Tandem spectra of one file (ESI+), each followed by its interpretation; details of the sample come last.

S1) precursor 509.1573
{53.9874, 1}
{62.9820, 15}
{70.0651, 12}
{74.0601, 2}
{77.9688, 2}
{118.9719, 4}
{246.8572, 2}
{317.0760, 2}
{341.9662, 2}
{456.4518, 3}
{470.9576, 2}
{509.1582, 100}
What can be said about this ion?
By mass alone: 74.0601 C3H8NO+, 70.0651 C4H8N+. Often a marker: 70.0651 (proline immonium); isomers are possible. It comes off at 5.6 min.

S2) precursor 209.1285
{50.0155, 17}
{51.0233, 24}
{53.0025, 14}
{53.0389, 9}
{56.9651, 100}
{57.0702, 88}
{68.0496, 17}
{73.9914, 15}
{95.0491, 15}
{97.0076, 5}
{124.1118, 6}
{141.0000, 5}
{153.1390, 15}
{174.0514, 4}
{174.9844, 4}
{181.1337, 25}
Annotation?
Precursor loses CO to 181.1337. By mass alone: 153.1390 C9H17N2+, 124.1118 C8H14N+, 95.0491 C6H7O+, 68.0496 C4H6N+, 57.0702 C4H9+, 53.0389 C4H5+, 51.0233 C4H3+. It comes off at 5.7 min.

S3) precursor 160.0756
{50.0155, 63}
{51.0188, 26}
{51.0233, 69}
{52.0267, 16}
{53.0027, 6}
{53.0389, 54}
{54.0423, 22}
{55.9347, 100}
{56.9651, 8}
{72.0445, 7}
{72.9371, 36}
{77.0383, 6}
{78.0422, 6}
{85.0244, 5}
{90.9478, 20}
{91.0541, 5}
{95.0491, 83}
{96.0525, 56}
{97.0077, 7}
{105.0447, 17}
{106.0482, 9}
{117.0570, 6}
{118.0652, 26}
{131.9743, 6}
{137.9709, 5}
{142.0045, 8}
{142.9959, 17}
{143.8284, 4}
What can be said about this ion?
Ion formula C10H10NO+; adduct and structure open. Possibly formed in the source. Much of the strong signal is not assigned to this ion. It comes off at 6.5 min.

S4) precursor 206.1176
{50.0156, 6}
{51.0233, 37} "C4H3+"
{53.0025, 8} "C3HO+"
{55.0182, 10} "C3H3O+"
{55.0544, 8} "C4H7+"
{55.9347, 39}
{56.0499, 39} "C3H6N+"
{56.9651, 42}
{57.0702, 24} "C4H9+"
{57.9351, 27}
{65.0388, 8} "C5H5+"
{79.0541, 7} "C6H7+"
{90.9476, 17}
{91.0542, 73} "C7H7+"
{91.9247, 7}
{93.0702, 7} "C7H9+"
{95.0493, 9} "C6H7O+"
{105.0700, 18} "C8H9+"
{108.9584, 9}
{113.9637, 24}
{115.9639, 7}
{116.9722, 9}
{117.0698, 17} "C9H9+ loss of C3H7NO2"
{119.0860, 37} "C9H11+ loss of C3H5NO2"
{131.9745, 24}
{147.0804, 100} "C10H11O+ loss of C2H5NO"
{191.1429, 28}
{206.1179, 32} "C12H16NO2+ (precursor)"
Identity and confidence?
Ion formula C12H16NO2+; adduct and structure open. This scan alone may not settle the call. (p = 0.96). It comes off at 8.1 min.

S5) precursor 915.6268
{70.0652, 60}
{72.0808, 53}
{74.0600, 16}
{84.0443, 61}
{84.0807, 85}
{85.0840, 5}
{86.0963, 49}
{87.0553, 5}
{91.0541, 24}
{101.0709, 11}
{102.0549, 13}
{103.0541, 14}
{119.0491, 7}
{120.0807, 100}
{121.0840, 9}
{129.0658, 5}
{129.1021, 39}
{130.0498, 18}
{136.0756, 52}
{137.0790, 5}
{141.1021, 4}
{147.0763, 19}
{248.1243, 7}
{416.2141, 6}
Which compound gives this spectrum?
By mass alone: 147.0763 C5H11N2O3+, 136.0756 C8H10NO+, 130.0498 C5H8NO3+, 129.1021 C6H13N2O+, 120.0807 C8H10N+, 103.0541 C8H7+, 102.0549 C4H8NO2+, 101.0709 C4H9N2O+, 91.0541 C7H7+, 86.0963 C5H12N+, 84.0807 C5H10N+, 84.0443 C4H6NO+, 74.0600 C3H8NO+, 72.0808 C4H10N+, 70.0652 C4H8N+. Often a marker: 136.0756 (tyrosine immonium), 120.0807 (phenylalanine immonium), 91.0541 (benzyl or tropylium); isomers are possible. It comes off at 9.5 min.

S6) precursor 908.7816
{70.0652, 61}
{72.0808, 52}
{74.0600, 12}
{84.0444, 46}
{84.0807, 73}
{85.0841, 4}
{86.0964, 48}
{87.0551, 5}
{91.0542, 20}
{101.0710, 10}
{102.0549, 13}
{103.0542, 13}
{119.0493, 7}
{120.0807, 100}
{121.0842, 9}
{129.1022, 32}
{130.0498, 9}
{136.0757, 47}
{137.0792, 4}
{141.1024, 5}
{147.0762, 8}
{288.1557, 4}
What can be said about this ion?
By mass alone: 147.0762 C5H11N2O3+, 141.1024 C7H13N2O+, 136.0757 C8H10NO+, 130.0498 C5H8NO3+, 129.1022 C6H13N2O+, 120.0807 C8H10N+, 103.0542 C8H7+, 102.0549 C4H8NO2+, 101.0710 C4H9N2O+, 91.0542 C7H7+, 86.0964 C5H12N+, 84.0807 C5H10N+, 84.0444 C4H6NO+, 74.0600 C3H8NO+, 72.0808 C4H10N+, 70.0652 C4H8N+. Often a marker: 136.0757 (tyrosine immonium), 120.0807 (phenylalanine immonium), 91.0542 (benzyl or tropylium); isomers are possible. It comes off at 9.5 min.

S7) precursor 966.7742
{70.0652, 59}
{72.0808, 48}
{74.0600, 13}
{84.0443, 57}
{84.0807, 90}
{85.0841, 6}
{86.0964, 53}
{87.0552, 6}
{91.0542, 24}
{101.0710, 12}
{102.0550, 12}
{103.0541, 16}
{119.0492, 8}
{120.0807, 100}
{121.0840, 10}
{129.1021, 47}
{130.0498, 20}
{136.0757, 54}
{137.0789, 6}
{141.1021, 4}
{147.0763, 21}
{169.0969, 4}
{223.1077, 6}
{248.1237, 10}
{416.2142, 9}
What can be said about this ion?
By mass alone: 147.0763 C5H11N2O3+, 136.0757 C8H10NO+, 130.0498 C5H8NO3+, 129.1021 C6H13N2O+, 120.0807 C8H10N+, 103.0541 C8H7+, 102.0550 C4H8NO2+, 101.0710 C4H9N2O+, 91.0542 C7H7+, 87.0552 C3H7N2O+, 86.0964 C5H12N+, 84.0807 C5H10N+, 84.0443 C4H6NO+, 74.0600 C3H8NO+, 72.0808 C4H10N+, 70.0652 C4H8N+. Often a marker: 136.0757 (tyrosine immonium), 120.0807 (phenylalanine immonium), 91.0542 (benzyl or tropylium); isomers are possible. It comes off at 9.5 min.

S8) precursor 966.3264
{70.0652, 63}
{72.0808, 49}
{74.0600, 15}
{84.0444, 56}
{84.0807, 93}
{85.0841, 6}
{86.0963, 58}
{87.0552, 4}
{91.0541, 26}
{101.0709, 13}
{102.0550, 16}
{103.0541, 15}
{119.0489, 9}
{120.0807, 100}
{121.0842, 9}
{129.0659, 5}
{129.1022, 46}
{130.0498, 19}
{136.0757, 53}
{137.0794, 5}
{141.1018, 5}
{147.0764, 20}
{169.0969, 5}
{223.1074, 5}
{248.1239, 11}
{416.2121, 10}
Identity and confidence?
By mass alone: 147.0764 C5H11N2O3+, 136.0757 C8H10NO+, 130.0498 C5H8NO3+, 129.1022 C6H13N2O+, 120.0807 C8H10N+, 103.0541 C8H7+, 102.0550 C4H8NO2+, 101.0709 C4H9N2O+, 91.0541 C7H7+, 86.0963 C5H12N+, 84.0807 C5H10N+, 84.0444 C4H6NO+, 74.0600 C3H8NO+, 72.0808 C4H10N+, 70.0652 C4H8N+. Often a marker: 136.0757 (tyrosine immonium), 120.0807 (phenylalanine immonium), 91.0541 (benzyl or tropylium); isomers are possible. It comes off at 9.5 min.

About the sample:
Organism: Homo sapiens
MS platform: Q Exactive
Material: plasma
Clinical group: first episode psychosis
Project: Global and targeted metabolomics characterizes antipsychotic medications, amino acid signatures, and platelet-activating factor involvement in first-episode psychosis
